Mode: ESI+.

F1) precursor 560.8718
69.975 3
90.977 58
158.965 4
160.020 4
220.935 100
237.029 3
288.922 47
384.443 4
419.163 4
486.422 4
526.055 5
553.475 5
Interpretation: Likely inorganic or metal-containing ion. Observed at 9.9 min.

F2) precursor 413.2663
69.023 22
69.084 18
125.149 19
127.085 19
137.995 19
152.824 20
171.006 28
189.017 100 C8H6NaO4+
296.703 19
301.046 23
301.143 47 C16H22NaO4+
321.104 22
Interpretation: [M+Na]+ of C24H38O4; a weak lead is Diisooctyl phthalate, CC(C)CCCCCOC(=O)c1ccccc1C(=O)OCCCCCC(C)C or something close to it. Class: Benzene and substituted derivatives. Observed at 9.9 min.
Possible structures for C24H38O4 [M+Na]+ (probability): Diisooctyl phthalate, CC(C)CCCCCOC(=O)c1ccccc1C(=O)OCCCCCC(C)C: 0.12; Dioctyl Phthalate, CCCCCCCCOC(=O)c1ccccc1C(=O)OCCCCCCCC: 0.12; CCCCCCC(C)OC(=O)c1ccccc1C(=O)OC(C)CCCCCC: 0.09; 2-(13-methylpentadecoxycarbonyl)benzoic acid, CCC(C)CCCCCCCCCCCCOC(=O)c1ccccc1C(=O)O: 0.03; none of these: 0.64

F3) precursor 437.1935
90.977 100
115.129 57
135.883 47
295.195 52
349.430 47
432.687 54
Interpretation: Ion formula C24H30NaO6+; adduct and structure open. A better scan would help confirm this. Observed at 10.0 min.

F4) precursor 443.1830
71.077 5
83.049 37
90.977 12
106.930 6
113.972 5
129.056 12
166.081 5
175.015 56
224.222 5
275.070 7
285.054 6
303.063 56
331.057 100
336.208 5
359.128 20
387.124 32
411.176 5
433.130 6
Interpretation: No annotation. Observed at 10.0 min.

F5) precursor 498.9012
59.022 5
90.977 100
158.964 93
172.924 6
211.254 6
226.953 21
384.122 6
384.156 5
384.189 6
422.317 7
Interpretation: Likely salt cluster ion: C7H3O10F6Na6+. Observed at 10.0 min.

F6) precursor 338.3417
79.055 13 C6H7+
81.070 40 C6H9+
83.086 72 C6H11+
85.102 21 C6H13+
86.061 12 C4H8NO+
93.071 40 C7H9+
95.086 90 C7H11+
96.885 6
97.065 51 C6H9O+
97.102 100 C7H13+
100.076 50 C5H10NO+
107.086 34 C8H11+
109.098 7
109.102 36 C8H13+
111.081 36 C7H11O+
111.118 33 C8H15+
114.092 27 C6H12NO+
121.101 55 C9H13+
125.097 8 C8H13O+
128.108 8 C7H14NO+
135.117 55 C10H15+
139.113 8 C9H15O+
149.134 28 C11H17+
162.994 6
163.149 8 C12H19+
205.196 6
264.789 6
271.232 6
Interpretation: C22H44NO+; most likely C22H43NO as [M+H]+. No structure assigned. Class: Fatty Acyls. Observed at 10.0 min.

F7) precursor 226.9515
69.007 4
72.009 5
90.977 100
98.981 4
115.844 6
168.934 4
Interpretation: Likely inorganic or metal-containing ion. Observed at 10.1 min.

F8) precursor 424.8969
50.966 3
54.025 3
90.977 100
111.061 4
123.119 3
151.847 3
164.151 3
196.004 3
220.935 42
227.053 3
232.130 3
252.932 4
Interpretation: Likely inorganic or metal-containing ion. Observed at 10.1 min.

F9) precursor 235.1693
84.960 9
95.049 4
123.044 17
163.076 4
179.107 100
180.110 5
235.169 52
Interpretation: Ion formula C15H23O2+; adduct and structure open. A better scan would help confirm this. Observed at 10.1 min.

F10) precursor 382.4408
52.962 1
84.960 2
100.113 2 C6H14N+
120.010 2
135.174 1
142.160 6 C9H20N+
146.097 2
186.222 3 C12H28N+
282.318 8 C19H40N+
285.160 2
323.728 1
324.366 2
326.381 7 C22H48N+ loss of C4H8
337.132 1
373.100 1
382.441 100 C26H56N+ (precursor)
Interpretation: [M]+ of C26H56N; a weak lead is tributyl(tetradecyl)azanium, CCCCCCCCCCCCCC[N+](CCCC)(CCCC)CCCC or something close to it. Class: Organonitrogen compounds. Observed at 10.1 min.
Possible structures for C26H56N [M]+ (probability): tributyl(tetradecyl)azanium, CCCCCCCCCCCCCC[N+](CCCC)(CCCC)CCCC: 0.69; none of these: 0.31

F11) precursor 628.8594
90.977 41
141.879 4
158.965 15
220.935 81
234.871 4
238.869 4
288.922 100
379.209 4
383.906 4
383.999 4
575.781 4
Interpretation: Likely inorganic or metal-containing ion. Observed at 10.1 min.

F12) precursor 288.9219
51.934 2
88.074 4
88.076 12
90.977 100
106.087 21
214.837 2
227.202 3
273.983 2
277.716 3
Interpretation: Likely inorganic or metal-containing ion. Observed at 10.1 min.

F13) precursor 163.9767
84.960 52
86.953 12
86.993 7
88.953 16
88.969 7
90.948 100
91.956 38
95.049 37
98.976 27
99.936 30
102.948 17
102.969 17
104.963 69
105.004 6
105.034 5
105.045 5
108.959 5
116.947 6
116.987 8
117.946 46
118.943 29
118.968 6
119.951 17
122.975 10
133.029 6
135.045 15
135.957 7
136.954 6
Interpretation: Likely inorganic or metal-containing ion. Observed at 10.2 min.

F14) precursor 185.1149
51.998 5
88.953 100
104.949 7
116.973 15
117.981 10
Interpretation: Likely inorganic or metal-containing ion. Observed at 10.2 min.

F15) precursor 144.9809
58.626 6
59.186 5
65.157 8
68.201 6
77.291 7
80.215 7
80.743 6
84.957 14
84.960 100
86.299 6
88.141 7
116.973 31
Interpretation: Likely inorganic or metal-containing ion. A better scan would help confirm this. Observed at 10.3 min.

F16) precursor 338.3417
74.087 6
79.055 7 C6H7+
81.071 52 C6H9+
83.086 57 C6H11+
85.102 6 C6H13+
86.061 9 C4H8NO+
87.040 6
93.071 38 C7H9+
93.924 6
95.086 66 C7H11+
97.065 23 C6H9O+
97.101 100 C7H13+
100.076 35 C5H10NO+
107.086 37 C8H11+
109.102 42 C8H13+
111.081 25 C7H11O+
111.118 28 C8H15+
114.092 15 C6H12NO+
121.102 54 C9H13+
123.117 9 C9H15+
125.097 25 C8H13O+
128.108 7 C7H14NO+
135.118 44 C10H15+
139.113 8 C9H15O+
149.133 14 C11H17+
153.128 8 C10H17O+
194.172 7
241.809 6
Interpretation: C22H44NO+; most likely C22H43NO as [M+H]+. No structure assigned. Class: Fatty Acyls. Observed at 10.4 min.

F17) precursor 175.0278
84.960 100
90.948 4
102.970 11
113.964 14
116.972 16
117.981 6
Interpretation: Likely inorganic or metal-containing ion. Observed at 10.4 min.

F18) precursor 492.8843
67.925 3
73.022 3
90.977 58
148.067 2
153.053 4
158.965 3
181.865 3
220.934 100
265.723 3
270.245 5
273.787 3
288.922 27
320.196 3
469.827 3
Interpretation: Likely inorganic or metal-containing ion. Observed at 10.4 min.

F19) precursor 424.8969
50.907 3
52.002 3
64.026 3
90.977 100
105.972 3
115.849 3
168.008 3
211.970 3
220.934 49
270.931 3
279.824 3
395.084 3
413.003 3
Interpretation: Likely inorganic or metal-containing ion. Observed at 10.5 min.

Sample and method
Mass spectrometer: Thermo Fusion
Run type: blank
Title: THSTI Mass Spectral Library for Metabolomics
